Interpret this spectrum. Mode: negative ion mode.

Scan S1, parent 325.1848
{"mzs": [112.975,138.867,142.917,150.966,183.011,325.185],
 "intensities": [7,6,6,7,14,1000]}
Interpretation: Ion formula probably C18H29O3S-.

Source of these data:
Source: Homo sapiens
Mass spectrometer: Thermo Q Exactive Orbitrap
Method: negative polarity, reversed-phase C18
Extract: butanol-methanol (1:1)
Material: LNCaP AI cells
Strain: LNCaP AI
Run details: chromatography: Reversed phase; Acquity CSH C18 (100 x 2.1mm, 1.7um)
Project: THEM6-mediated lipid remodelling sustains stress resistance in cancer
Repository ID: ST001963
